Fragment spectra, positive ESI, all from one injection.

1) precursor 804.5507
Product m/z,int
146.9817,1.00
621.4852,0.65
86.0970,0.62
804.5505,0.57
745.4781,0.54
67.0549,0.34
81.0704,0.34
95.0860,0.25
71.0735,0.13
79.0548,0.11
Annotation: Precursor loses C3H9N to 745.4781. Fragments: 745.4781 C41H71NaO8P+, 146.9817 C2H5NaO4P+, 86.0970 C5H12N+. A weak lead: PC 36:4, C44H80NO8P, [M+Na]+. RT 541 s. Energy setting: 40.

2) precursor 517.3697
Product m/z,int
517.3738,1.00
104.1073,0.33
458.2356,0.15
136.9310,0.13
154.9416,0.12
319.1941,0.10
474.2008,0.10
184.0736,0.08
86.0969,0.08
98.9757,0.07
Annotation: Small ions: 104.1073 C5H14NO+, 86.0969 C5H12N+. Possible markers: 104.1073 (choline). The spectrum may be mixed. RT 542 s. Energy setting: 40.

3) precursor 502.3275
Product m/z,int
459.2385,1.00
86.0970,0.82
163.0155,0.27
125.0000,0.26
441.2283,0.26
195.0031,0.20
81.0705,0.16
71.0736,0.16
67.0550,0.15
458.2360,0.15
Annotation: Best ion formula, uncertain: C26H49NO6P+. This ion alone may not settle the call. The spectrum may be mixed. RT 542 s. Energy setting: 40.

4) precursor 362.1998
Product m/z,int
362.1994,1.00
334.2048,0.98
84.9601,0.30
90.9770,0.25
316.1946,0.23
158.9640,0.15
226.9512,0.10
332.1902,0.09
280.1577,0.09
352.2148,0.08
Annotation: Reads as calcium adduct ion (CaC16H35N2O2Cl+). RT 542 s. Energy setting: 40.

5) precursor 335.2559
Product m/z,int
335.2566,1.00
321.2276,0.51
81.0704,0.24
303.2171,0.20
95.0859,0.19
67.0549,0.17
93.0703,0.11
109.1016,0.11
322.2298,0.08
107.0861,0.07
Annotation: Ion formula C19H36NaO3+; adduct and structure open. This ion alone may not settle the call. RT 542 s. Energy setting: 40.

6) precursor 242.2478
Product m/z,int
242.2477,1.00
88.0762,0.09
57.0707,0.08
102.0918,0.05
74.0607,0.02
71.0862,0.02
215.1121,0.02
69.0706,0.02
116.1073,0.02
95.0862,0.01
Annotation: Peaks explained: 88.0762 C4H10NO+, 57.0707 C4H9+. Tentatively Pentadecanamide, CCCCCCCCCCCCCCC(N)=O or a related isomer (C15H31NO, [M+H]+). Likely class: Fatty Acyls. RT 543 s. Energy setting: 40.
Structure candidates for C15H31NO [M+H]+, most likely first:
  Pentadecanamide, CCCCCCCCCCCCCCC(N)=O 0.29
  something else 0.71

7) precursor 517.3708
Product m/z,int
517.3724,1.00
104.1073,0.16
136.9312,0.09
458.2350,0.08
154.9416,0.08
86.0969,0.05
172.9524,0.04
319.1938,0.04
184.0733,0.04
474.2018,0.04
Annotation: Small ions: 104.1073 C5H14NO+, 86.0969 C5H12N+. Possible markers: 104.1073 (choline). The spectrum may be mixed. RT 543 s. Energy setting: 40.

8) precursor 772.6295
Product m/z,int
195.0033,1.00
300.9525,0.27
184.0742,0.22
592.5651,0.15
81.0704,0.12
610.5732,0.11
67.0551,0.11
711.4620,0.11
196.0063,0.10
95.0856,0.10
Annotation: Ion formula C44H86NO9+; adduct and structure open. A better scan would help confirm this. Much of the strong signal is not assigned to this ion. RT 543 s. Energy setting: 40.

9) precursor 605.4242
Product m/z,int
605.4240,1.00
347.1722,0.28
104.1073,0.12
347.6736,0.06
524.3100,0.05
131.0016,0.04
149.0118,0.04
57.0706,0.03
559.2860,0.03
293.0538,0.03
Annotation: Small ions: 104.1073 C5H14NO+, 57.0706 C4H9+. Possible markers: 104.1073 (choline). The spectrum may be mixed. RT 543 s. Energy setting: 40.

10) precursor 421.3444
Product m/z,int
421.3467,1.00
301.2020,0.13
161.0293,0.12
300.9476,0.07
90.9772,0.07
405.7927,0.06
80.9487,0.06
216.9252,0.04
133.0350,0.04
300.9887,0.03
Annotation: Unknown. RT 543 s. Energy setting: 40.

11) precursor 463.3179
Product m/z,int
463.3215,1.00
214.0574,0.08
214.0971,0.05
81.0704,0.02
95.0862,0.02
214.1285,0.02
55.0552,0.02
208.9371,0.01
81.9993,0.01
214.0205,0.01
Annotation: Ion formula C29H44NaO3+; adduct and structure open. This ion alone may not settle the call. RT 543 s. Energy setting: 40.

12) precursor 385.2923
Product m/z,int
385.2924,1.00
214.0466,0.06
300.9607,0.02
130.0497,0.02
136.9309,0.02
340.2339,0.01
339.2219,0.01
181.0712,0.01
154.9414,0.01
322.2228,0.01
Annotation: Small ions: 130.0497 C5H8NO3+. RT 543 s. Energy setting: 40.

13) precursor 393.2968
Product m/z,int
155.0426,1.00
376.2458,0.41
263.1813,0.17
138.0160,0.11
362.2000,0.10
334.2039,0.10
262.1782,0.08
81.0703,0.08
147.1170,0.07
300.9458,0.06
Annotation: Small ions: 147.1170 C11H15+, 81.0703 C6H9+. The spectrum may be mixed. RT 544 s. Energy setting: 40.

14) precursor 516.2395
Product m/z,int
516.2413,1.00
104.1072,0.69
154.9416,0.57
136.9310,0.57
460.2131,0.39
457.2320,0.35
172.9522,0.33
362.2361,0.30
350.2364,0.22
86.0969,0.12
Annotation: Small ions: 104.1072 C5H14NO+, 86.0969 C5H12N+. Possible markers: 104.1072 (choline), 86.0969 (leucine or isoleucine immonium). RT 545 s. Energy setting: 40.

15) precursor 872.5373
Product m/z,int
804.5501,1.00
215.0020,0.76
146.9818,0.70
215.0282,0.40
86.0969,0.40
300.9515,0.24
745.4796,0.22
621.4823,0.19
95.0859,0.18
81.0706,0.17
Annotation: Small ions: 95.0859 C7H11+, 86.0969 C5H12N+, 81.0706 C6H9+. Possible markers: 86.0969 (leucine or isoleucine immonium). RT 545 s. Energy setting: 40.

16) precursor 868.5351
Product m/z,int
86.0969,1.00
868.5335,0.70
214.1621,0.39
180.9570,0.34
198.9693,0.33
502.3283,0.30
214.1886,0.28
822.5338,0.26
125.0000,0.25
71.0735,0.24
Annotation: Precursor loses CH2O2 to 822.5338. Small ions: 86.0969 C5H12N+. RT 546 s. Energy setting: 40.

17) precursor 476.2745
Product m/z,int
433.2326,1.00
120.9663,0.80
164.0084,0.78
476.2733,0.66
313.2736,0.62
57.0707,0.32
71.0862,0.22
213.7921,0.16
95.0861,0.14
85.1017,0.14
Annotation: Fragments: 433.2326 C19H39NaO7P+, 313.2736 C19H37O3+, 164.0084 C2H8NNaO4P+, 95.0861 C7H11+, 71.0862 C5H11+, 57.0707 C4H9+. C21H44NNaO7P+; most likely C21H44NO7P as [M+Na]+. No structure assigned. Likely class: Glycerophospholipids. RT 546 s. Energy setting: 40.

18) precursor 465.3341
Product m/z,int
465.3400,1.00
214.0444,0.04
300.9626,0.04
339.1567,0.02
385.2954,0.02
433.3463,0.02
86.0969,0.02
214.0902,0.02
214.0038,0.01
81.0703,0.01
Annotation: Small ions: 86.0969 C5H12N+, 81.0703 C6H9+. Possible markers: 86.0969 (leucine or isoleucine immonium). RT 546 s. Energy setting: 40.

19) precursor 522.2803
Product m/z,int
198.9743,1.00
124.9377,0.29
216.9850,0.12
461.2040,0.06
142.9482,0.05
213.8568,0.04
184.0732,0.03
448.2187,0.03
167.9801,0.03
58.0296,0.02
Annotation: Ion formula C22H46NNaO9P+; adduct and structure open. This ion alone may not settle the call. The spectrum may be mixed. RT 546 s. Energy setting: 40.

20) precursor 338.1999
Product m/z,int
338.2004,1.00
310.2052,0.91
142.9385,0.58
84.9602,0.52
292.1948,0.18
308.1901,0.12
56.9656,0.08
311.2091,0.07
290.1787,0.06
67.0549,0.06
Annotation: Precursor loses CO to 310.2052, CH2O to 308.1901, CH2O2 to 292.1948. Small ions: 67.0549 C5H7+. RT 547 s. Energy setting: 40.

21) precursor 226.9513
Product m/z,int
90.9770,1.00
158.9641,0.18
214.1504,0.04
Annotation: Reads as salt cluster ion (C3HO4F3Na3+). A better scan would help confirm this. RT 547 s. Energy setting: 40.

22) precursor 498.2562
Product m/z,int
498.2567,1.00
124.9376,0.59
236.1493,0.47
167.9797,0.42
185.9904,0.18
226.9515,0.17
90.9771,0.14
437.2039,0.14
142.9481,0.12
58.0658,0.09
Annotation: Small ions: 58.0658 C3H8N+. The spectrum may be mixed. RT 547 s. Energy setting: 40.

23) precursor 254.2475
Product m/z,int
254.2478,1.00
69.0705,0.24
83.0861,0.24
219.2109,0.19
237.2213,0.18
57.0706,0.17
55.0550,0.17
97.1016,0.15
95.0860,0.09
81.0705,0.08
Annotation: Precursor loses NH3 to 237.2213, H2O + NH3 to 219.2109. C16H32NO+; most likely C16H31NO as [M+H]+. No structure assigned. Likely class: Fatty Acyls. RT 547 s. Energy setting: 40.

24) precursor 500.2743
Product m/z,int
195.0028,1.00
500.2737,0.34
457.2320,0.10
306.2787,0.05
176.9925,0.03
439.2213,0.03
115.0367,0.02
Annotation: C23H44NNaO7P+; most likely C23H44NO7P as [M+Na]+. No structure assigned. RT 547 s. Energy setting: 40.
Structure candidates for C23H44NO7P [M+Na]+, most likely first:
  GP-NAE 18:2, CCCCCC=CCC=CCCCCCCCC(=O)NCCOP(=O)(O)OCC(O)CO 0.24
  something else 0.76

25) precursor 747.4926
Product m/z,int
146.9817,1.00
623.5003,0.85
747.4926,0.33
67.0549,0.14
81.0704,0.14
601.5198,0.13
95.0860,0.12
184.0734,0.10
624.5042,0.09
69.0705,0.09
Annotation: Small ions: 95.0860 C7H11+, 81.0704 C6H9+, 67.0549 C5H7+. Candidate ion formulas, none certain: C41H73NaO8P+ 0.38. RT 547 s. Energy setting: 40.

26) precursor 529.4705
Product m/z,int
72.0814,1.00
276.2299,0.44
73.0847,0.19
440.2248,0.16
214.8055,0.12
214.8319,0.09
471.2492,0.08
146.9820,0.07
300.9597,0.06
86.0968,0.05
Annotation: A weak lead: FA 16:1 amide, C16H31NO, [2M+Na]+. This ion alone may not settle the call. RT 548 s. Energy setting: 40.

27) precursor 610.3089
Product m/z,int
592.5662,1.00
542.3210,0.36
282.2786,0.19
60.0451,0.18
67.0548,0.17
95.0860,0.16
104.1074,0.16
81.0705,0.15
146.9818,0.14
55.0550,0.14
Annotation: Small ions: 95.0860 C7H11+, 67.0548 C5H7+, 60.0451 C2H6NO+. RT 548 s. Energy setting: 40.

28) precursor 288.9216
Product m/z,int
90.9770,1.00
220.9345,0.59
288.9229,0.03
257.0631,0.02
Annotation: Reads as inorganic or metal-containing ion. A better scan would help confirm this. RT 548 s. Energy setting: 40.

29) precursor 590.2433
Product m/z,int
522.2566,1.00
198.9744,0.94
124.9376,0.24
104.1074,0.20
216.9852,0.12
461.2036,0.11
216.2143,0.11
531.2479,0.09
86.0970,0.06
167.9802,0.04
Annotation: Precursor loses C5H7NO3 to 461.2036. Assigned ions: 461.2036 C21H33O11+, 104.1074 C5H14NO+. Best ion formula, uncertain: C26H40NO14+. RT 549 s. Energy setting: 40.

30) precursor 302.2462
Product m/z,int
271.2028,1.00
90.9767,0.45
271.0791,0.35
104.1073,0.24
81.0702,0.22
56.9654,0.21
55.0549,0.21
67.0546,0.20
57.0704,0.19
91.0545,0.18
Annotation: A weak lead: FA 18:2 amide, C18H33NO, [M+Na]+. This ion alone may not settle the call. RT 549 s. Energy setting: 40.

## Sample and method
Species: Triticum aestivum
MS platform: Thermo Q Exactive HF-X Orbitrap
Method: positive polarity, C18
Extract: 80% methanol
Material: grain
Strain: Zhoumai 22
Sample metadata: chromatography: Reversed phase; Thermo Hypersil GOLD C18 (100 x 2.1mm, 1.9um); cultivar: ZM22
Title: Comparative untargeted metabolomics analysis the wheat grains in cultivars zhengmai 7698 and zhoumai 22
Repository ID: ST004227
